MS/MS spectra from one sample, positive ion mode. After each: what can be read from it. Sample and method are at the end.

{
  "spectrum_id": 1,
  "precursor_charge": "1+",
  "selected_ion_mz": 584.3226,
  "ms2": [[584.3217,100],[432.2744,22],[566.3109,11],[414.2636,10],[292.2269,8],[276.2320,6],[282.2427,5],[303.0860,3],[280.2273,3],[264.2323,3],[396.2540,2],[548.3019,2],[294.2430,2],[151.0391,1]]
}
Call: Best ion formula, uncertain: C33H46NO8+. Confidence 0.83. Retention 5.3 min.
Fragment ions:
- 584.3217 precursor
- 566.3109 C33H44NO7+ loss of H2O
- 548.3019 C33H42NO6+ loss of 2 H2O
- 432.2744 C25H38NO5+
- 414.2636 C25H36NO4+
- 396.2540 C25H34NO3+
- 303.0860 C16H15O6+
- 294.2430 C18H32NO2+
- 292.2269 C18H30NO2+
- 282.2427 C17H32NO2+
- 280.2273 C17H30NO2+
- 276.2320 C18H30NO+
- 264.2323 C17H30NO+
- 151.0391 C8H7O3+

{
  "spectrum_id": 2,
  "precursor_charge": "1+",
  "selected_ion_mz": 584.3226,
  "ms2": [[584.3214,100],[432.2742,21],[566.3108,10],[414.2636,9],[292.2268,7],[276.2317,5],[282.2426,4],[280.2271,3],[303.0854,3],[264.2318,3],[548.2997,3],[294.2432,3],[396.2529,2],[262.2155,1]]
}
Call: Best ion formula, uncertain: C33H46NO8+. Confidence 0.83. Retention 5.3 min.
Fragment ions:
- 584.3214 precursor
- 566.3108 C33H44NO7+ loss of H2O
- 548.2997 C33H42NO6+ loss of 2 H2O
- 432.2742 C25H38NO5+
- 414.2636 C25H36NO4+
- 396.2529 C25H34NO3+
- 303.0854 C16H15O6+
- 294.2432 C18H32NO2+
- 292.2268 C18H30NO2+
- 282.2426 C17H32NO2+
- 280.2271 C17H30NO2+
- 276.2317 C18H30NO+
- 264.2318 C17H30NO+
- 262.2155 C17H28NO+

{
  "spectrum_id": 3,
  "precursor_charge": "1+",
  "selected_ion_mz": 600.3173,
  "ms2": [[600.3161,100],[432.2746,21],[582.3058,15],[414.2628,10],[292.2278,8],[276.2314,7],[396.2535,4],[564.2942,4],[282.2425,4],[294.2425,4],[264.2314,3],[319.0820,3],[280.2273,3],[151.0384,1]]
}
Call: Best ion formula, uncertain: C33H46NO9+. Confidence 0.64. Retention 5.3 min.
Fragment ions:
- 600.3161 precursor
- 582.3058 C33H44NO8+ loss of H2O
- 564.2942 C33H42NO7+ loss of 2 H2O
- 432.2746 C25H38NO5+
- 414.2628 C25H36NO4+
- 396.2535 C25H34NO3+
- 319.0820 C16H15O7+
- 294.2425 C18H32NO2+
- 292.2278 C18H30NO2+
- 282.2425 C17H32NO2+
- 280.2273 C17H30NO2+
- 276.2314 C18H30NO+
- 264.2314 C17H30NO+
- 151.0384 C8H7O3+

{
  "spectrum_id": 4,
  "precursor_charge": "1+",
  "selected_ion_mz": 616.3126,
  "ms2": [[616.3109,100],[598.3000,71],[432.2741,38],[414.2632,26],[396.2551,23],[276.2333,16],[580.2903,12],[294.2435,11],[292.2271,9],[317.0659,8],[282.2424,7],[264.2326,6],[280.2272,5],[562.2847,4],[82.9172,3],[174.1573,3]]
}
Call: Losses from the precursor: 2 H2O to 580.2903. Candidate ion formulas, none certain: C33H46NO10+ (score 0.69, explains 87%); C28H51NNaO10S+ (score 0.26, explains 87%). Assuming C33H46NO10+: assigned ions: 598.3000 C33H44NO9+, 580.2903 C33H42NO8+, 432.2741 C25H38NO5+, 414.2632 C25H36NO4+, 396.2551 C25H34NO3+, 317.0659 C16H13O7+, 294.2435 C18H32NO2+, 292.2271 C18H30NO2+, 282.2424 C17H32NO2+, 280.2272 C17H30NO2+, 276.2333 C18H30NO+, 264.2326 C17H30NO+. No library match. Retention 5.3 min.

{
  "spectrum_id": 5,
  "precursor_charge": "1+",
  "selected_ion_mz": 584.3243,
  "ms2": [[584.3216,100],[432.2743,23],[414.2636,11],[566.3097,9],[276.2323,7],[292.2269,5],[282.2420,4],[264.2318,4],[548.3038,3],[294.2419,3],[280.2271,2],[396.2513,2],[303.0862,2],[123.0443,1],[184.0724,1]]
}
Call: Best ion formula, uncertain: C33H46NO8+. Confidence 0.83. Retention 5.3 min.
Fragment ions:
- 584.3216 precursor
- 566.3097 C33H44NO7+ loss of H2O
- 548.3038 C33H42NO6+ loss of 2 H2O
- 432.2743 C25H38NO5+
- 414.2636 C25H36NO4+
- 303.0862 C16H15O6+
- 294.2419 C18H32NO2+
- 292.2269 C18H30NO2+
- 282.2420 C17H32NO2+
- 280.2271 C17H30NO2+
- 276.2323 C18H30NO+
- 264.2318 C17H30NO+
- 123.0443 C7H7O2+

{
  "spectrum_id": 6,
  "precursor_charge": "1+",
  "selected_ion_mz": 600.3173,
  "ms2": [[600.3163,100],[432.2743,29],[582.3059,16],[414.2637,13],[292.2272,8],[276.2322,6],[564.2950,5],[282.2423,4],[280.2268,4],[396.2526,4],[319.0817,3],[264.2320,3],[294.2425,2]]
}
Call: Best ion formula, uncertain: C33H46NO9+. Confidence 0.64. Retention 5.4 min.
Fragment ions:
- 600.3163 precursor
- 582.3059 C33H44NO8+ loss of H2O
- 564.2950 C33H42NO7+ loss of 2 H2O
- 432.2743 C25H38NO5+
- 414.2637 C25H36NO4+
- 396.2526 C25H34NO3+
- 319.0817 C16H15O7+
- 294.2425 C18H32NO2+
- 292.2272 C18H30NO2+
- 282.2423 C17H32NO2+
- 280.2268 C17H30NO2+
- 276.2322 C18H30NO+
- 264.2320 C17H30NO+

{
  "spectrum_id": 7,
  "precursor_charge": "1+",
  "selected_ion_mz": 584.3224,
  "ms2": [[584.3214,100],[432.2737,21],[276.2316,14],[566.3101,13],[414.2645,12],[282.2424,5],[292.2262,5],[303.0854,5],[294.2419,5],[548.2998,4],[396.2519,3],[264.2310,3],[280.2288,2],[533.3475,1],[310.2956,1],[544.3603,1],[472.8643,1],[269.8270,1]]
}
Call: Best ion formula, uncertain: C33H46NO8+. Confidence 0.83. Retention 5.4 min.
Fragment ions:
- 584.3214 precursor
- 566.3101 C33H44NO7+ loss of H2O
- 548.2998 C33H42NO6+ loss of 2 H2O
- 432.2737 C25H38NO5+
- 414.2645 C25H36NO4+
- 396.2519 C25H34NO3+
- 303.0854 C16H15O6+
- 294.2419 C18H32NO2+
- 292.2262 C18H30NO2+
- 282.2424 C17H32NO2+
- 280.2288 C17H30NO2+
- 276.2316 C18H30NO+

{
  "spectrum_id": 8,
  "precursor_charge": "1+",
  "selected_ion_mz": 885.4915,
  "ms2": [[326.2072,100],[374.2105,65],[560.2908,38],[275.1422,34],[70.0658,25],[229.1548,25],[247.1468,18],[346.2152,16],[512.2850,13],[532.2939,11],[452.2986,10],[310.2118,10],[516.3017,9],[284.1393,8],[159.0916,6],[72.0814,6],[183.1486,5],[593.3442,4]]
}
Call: Best ion formula, uncertain: C44H73N2O16+. This ion alone may not settle the call. Confidence 0.50. Retention 5.4 min.
Fragment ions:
- 593.3442 C31H49N2O9+
- 560.2908 C23H46NO14+
- 516.3017 C22H46NO12+
- 512.2850 C26H42NO9+
- 374.2105 C25H28NO2+
- 346.2152 C24H28NO+
- 275.1422 C20H19O+
- 229.1548 C11H21N2O3+
- 183.1486 C10H19N2O+
- 159.0916 C10H11N2+
- 72.0814 C4H10N+
- 70.0658 C4H8N+

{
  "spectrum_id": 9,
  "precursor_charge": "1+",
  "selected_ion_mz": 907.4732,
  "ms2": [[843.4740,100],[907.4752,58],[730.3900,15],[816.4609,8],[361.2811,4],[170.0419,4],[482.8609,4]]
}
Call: Best ion formula, uncertain: C47H71O17+. A better scan would help confirm this. Retention 5.4 min.

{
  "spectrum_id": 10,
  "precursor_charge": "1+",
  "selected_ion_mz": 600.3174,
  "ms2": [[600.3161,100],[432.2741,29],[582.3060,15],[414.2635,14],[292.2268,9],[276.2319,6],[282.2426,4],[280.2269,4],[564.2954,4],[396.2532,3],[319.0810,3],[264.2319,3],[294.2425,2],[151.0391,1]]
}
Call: Best ion formula, uncertain: C33H46NO9+. Confidence 0.64. Retention 5.4 min.
Fragment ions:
- 600.3161 precursor
- 582.3060 C33H44NO8+ loss of H2O
- 564.2954 C33H42NO7+ loss of 2 H2O
- 432.2741 C25H38NO5+
- 414.2635 C25H36NO4+
- 396.2532 C25H34NO3+
- 319.0810 C16H15O7+
- 294.2425 C18H32NO2+
- 292.2268 C18H30NO2+
- 282.2426 C17H32NO2+
- 280.2269 C17H30NO2+
- 276.2319 C18H30NO+
- 264.2319 C17H30NO+
- 151.0391 C8H7O3+

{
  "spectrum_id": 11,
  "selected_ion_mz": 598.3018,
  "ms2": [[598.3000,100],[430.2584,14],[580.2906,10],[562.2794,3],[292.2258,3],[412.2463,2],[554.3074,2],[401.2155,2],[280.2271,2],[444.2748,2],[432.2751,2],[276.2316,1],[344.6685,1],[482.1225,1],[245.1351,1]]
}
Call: Losses from the precursor: H2O to 580.2906, 2 H2O to 562.2794. Candidate ion formulas, none certain: C33H44NO9+ (score 0.51, explains 81%); C28H49NNaO9S+ (score 0.48, explains 85%). Top candidate: [M+H]+ of C33H43NO9. Assuming C33H44NO9+: peaks explained: 580.2906 C33H42NO8+, 562.2794 C33H40NO7+, 444.2748 C26H38NO5+, 432.2751 C25H38NO5+, 430.2584 C25H36NO5+, 401.2155 C20H33O8+, 280.2271 C17H30NO2+, 276.2316 C18H30NO+. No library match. Retention 5.4 min.

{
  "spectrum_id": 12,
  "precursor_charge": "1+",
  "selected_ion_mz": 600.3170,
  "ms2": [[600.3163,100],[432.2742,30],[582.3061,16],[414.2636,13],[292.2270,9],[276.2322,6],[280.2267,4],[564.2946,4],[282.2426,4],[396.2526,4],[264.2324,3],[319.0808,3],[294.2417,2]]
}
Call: Best ion formula, uncertain: C33H46NO9+. Confidence 0.64. Retention 5.4 min.
Fragment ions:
- 600.3163 precursor
- 582.3061 C33H44NO8+ loss of H2O
- 564.2946 C33H42NO7+ loss of 2 H2O
- 432.2742 C25H38NO5+
- 414.2636 C25H36NO4+
- 396.2526 C25H34NO3+
- 319.0808 C16H15O7+
- 294.2417 C18H32NO2+
- 292.2270 C18H30NO2+
- 282.2426 C17H32NO2+
- 280.2267 C17H30NO2+
- 276.2322 C18H30NO+
- 264.2324 C17H30NO+

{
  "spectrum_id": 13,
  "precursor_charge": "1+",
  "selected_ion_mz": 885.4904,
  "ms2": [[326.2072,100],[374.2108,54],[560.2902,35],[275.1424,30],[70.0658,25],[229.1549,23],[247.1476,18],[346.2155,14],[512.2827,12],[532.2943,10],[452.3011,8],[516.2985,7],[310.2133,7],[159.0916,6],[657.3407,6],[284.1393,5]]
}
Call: By mass alone: 159.0916 C10H11N2+, 70.0658 C4H8N+. Often a marker: 70.0658 (proline immonium); isomers are possible. No formula scored well. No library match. Retention 5.4 min.

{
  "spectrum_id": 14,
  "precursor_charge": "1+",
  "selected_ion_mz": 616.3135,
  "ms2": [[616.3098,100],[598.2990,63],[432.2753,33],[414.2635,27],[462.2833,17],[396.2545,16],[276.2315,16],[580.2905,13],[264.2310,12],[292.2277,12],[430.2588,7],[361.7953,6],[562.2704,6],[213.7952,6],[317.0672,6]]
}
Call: Candidate ion formulas, none certain: C33H46NO10+ (score 0.72, explains 80%). Assuming C33H46NO10+: fragment formulas: 598.2990 C33H44NO9+, 580.2905 C33H42NO8+, 432.2753 C25H38NO5+, 430.2588 C25H36NO5+, 414.2635 C25H36NO4+, 396.2545 C25H34NO3+, 317.0672 C16H13O7+, 292.2277 C18H30NO2+, 276.2315 C18H30NO+. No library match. Retention 5.4 min.

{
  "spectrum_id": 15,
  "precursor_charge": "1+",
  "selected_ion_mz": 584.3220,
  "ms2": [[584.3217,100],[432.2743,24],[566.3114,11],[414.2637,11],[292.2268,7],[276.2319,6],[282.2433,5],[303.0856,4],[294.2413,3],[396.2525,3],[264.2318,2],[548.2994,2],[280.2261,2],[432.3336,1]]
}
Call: Best ion formula, uncertain: C33H46NO8+. Confidence 0.83. Retention 5.4 min.
Fragment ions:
- 584.3217 precursor
- 566.3114 C33H44NO7+ loss of H2O
- 548.2994 C33H42NO6+ loss of 2 H2O
- 432.2743 C25H38NO5+
- 414.2637 C25H36NO4+
- 396.2525 C25H34NO3+
- 303.0856 C16H15O6+
- 292.2268 C18H30NO2+
- 282.2433 C17H32NO2+
- 280.2261 C17H30NO2+
- 276.2319 C18H30NO+
- 264.2318 C17H30NO+

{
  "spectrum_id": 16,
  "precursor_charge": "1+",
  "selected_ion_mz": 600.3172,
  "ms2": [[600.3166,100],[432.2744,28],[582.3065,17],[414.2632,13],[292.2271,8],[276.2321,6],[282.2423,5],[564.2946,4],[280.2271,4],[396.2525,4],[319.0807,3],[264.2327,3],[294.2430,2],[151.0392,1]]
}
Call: Best ion formula, uncertain: C33H46NO9+. Confidence 0.64. Retention 5.4 min.
Fragment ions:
- 600.3166 precursor
- 582.3065 C33H44NO8+ loss of H2O
- 564.2946 C33H42NO7+ loss of 2 H2O
- 432.2744 C25H38NO5+
- 414.2632 C25H36NO4+
- 396.2525 C25H34NO3+
- 319.0807 C16H15O7+
- 294.2430 C18H32NO2+
- 292.2271 C18H30NO2+
- 282.2423 C17H32NO2+
- 280.2271 C17H30NO2+
- 276.2321 C18H30NO+
- 264.2327 C17H30NO+
- 151.0392 C8H7O3+

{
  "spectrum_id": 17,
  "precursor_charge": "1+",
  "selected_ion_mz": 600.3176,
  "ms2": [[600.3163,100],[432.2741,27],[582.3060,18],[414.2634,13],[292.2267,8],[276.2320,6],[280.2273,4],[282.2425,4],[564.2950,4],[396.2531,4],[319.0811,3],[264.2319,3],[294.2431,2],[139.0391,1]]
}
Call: Best ion formula, uncertain: C33H46NO9+. Confidence 0.64. Retention 5.4 min.
Fragment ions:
- 600.3163 precursor
- 582.3060 C33H44NO8+ loss of H2O
- 564.2950 C33H42NO7+ loss of 2 H2O
- 432.2741 C25H38NO5+
- 414.2634 C25H36NO4+
- 396.2531 C25H34NO3+
- 319.0811 C16H15O7+
- 294.2431 C18H32NO2+
- 292.2267 C18H30NO2+
- 282.2425 C17H32NO2+
- 280.2273 C17H30NO2+
- 276.2320 C18H30NO+
- 264.2319 C17H30NO+
- 139.0391 C7H7O3+

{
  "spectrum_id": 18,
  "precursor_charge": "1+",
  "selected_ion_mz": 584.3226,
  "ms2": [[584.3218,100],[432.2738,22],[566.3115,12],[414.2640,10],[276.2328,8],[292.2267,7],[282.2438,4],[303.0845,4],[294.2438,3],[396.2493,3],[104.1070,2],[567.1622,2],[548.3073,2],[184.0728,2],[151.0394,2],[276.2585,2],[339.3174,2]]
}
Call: Best ion formula, uncertain: C33H46NO8+. Confidence 0.83. Retention 5.4 min.
Fragment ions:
- 584.3218 precursor
- 566.3115 C33H44NO7+ loss of H2O
- 432.2738 C25H38NO5+
- 414.2640 C25H36NO4+
- 396.2493 C22H36O6+•
- 294.2438 C18H32NO2+
- 292.2267 C18H30NO2+
- 282.2438 C17H32NO2+
- 276.2328 C18H30NO+
- 151.0394 C8H7O3+
- 104.1070 C5H14NO+

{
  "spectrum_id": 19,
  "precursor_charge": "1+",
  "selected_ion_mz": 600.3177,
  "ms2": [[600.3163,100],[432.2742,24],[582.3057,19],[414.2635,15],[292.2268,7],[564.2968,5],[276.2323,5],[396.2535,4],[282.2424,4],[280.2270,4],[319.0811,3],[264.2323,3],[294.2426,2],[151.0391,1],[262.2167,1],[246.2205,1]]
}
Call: Best ion formula, uncertain: C33H46NO9+. Confidence 0.64. Retention 5.4 min.
Fragment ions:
- 600.3163 precursor
- 582.3057 C33H44NO8+ loss of H2O
- 564.2968 C33H42NO7+ loss of 2 H2O
- 432.2742 C25H38NO5+
- 414.2635 C25H36NO4+
- 396.2535 C25H34NO3+
- 319.0811 C16H15O7+
- 294.2426 C18H32NO2+
- 292.2268 C18H30NO2+
- 282.2424 C17H32NO2+
- 280.2270 C17H30NO2+
- 276.2323 C18H30NO+
- 264.2323 C17H30NO+
- 262.2167 C17H28NO+
- 151.0391 C8H7O3+

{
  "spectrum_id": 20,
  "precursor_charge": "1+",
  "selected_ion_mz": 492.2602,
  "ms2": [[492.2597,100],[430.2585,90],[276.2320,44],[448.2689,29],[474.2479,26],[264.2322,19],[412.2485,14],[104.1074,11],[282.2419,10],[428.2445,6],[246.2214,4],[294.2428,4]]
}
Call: Best ion formula, uncertain: C26H38NO8+. Confidence 0.65. Retention 5.4 min.
Fragment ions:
- 492.2597 precursor
- 474.2479 C26H36NO7+ loss of H2O
- 448.2689 C25H38NO6+ loss of CO2
- 430.2585 C25H36NO5+ loss of CH2O3
- 428.2445 C25H34NO5+ loss of CH2O2 + H2O
- 412.2485 C25H34NO4+ loss of CH4O4
- 294.2428 C18H32NO2+
- 282.2419 C17H32NO2+
- 276.2320 C18H30NO+
- 264.2322 C17H30NO+
- 246.2214 C17H28N+
- 104.1074 C5H14NO+

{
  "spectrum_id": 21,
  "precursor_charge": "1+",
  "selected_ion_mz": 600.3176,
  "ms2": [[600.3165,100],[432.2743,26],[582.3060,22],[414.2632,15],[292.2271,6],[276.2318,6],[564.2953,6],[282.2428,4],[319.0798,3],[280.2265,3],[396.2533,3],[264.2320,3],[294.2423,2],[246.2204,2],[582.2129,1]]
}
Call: Best ion formula, uncertain: C33H46NO9+. Confidence 0.64. Retention 5.4 min.
Fragment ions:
- 600.3165 precursor
- 582.3060 C33H44NO8+ loss of H2O
- 564.2953 C33H42NO7+ loss of 2 H2O
- 432.2743 C25H38NO5+
- 414.2632 C25H36NO4+
- 396.2533 C25H34NO3+
- 294.2423 C18H32NO2+
- 292.2271 C18H30NO2+
- 282.2428 C17H32NO2+
- 280.2265 C17H30NO2+
- 276.2318 C18H30NO+
- 264.2320 C17H30NO+

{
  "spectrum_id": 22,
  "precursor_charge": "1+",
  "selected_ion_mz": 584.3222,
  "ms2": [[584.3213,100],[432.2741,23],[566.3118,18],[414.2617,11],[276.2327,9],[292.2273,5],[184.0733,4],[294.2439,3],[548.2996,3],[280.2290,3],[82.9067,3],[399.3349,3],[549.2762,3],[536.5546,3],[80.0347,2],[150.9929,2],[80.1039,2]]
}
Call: Best ion formula, uncertain: C33H46NO8+. Confidence 0.83. Retention 5.4 min.
Fragment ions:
- 584.3213 precursor
- 566.3118 C33H44NO7+ loss of H2O
- 548.2996 C33H42NO6+ loss of 2 H2O
- 432.2741 C25H38NO5+
- 414.2617 C22H38O7+•
- 294.2439 C18H32NO2+
- 292.2273 C18H30NO2+
- 276.2327 C18H30NO+
- 184.0733 C9H12O4+•
- 80.0347 CH6NO3+

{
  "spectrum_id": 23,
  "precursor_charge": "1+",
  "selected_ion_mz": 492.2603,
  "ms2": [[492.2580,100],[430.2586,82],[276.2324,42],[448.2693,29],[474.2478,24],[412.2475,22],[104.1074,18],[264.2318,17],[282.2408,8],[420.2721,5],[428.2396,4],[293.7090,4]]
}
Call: Best ion formula, uncertain: C26H38NO8+. Confidence 0.65. Retention 5.4 min.
Fragment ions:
- 492.2580 precursor
- 474.2478 C26H36NO7+ loss of H2O
- 448.2693 C25H38NO6+ loss of CO2
- 430.2586 C25H36NO5+ loss of CH2O3
- 412.2475 C25H34NO4+ loss of CH4O4
- 276.2324 C18H30NO+
- 264.2318 C17H30NO+
- 104.1074 C5H14NO+

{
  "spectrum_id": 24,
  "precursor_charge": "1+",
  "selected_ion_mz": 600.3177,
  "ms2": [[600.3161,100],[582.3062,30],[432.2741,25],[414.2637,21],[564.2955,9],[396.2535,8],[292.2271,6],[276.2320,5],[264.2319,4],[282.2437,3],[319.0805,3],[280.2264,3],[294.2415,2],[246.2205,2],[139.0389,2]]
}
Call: Best ion formula, uncertain: C33H46NO9+. Confidence 0.64. Retention 5.4 min.
Fragment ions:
- 600.3161 precursor
- 582.3062 C33H44NO8+ loss of H2O
- 564.2955 C33H42NO7+ loss of 2 H2O
- 432.2741 C25H38NO5+
- 414.2637 C25H36NO4+
- 396.2535 C25H34NO3+
- 319.0805 C16H15O7+
- 294.2415 C18H32NO2+
- 292.2271 C18H30NO2+
- 282.2437 C17H32NO2+
- 280.2264 C17H30NO2+
- 276.2320 C18H30NO+
- 264.2319 C17H30NO+
- 139.0389 C7H7O3+

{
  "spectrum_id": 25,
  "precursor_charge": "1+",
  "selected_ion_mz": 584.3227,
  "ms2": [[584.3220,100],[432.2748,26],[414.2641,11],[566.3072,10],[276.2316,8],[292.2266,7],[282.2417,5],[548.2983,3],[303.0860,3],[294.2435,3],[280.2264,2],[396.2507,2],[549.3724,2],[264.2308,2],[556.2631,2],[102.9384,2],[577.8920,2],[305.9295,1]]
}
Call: Best ion formula, uncertain: C33H46NO8+. Confidence 0.83. Retention 5.5 min.
Fragment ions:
- 584.3220 precursor
- 548.2983 C33H42NO6+ loss of 2 H2O
- 432.2748 C25H38NO5+
- 414.2641 C25H36NO4+
- 303.0860 C16H15O6+
- 294.2435 C18H32NO2+
- 292.2266 C18H30NO2+
- 282.2417 C17H32NO2+
- 280.2264 C17H30NO2+
- 276.2316 C18H30NO+

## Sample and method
Sample origin: Neptunia lutea
MS platform: Orbitrap Fusion
This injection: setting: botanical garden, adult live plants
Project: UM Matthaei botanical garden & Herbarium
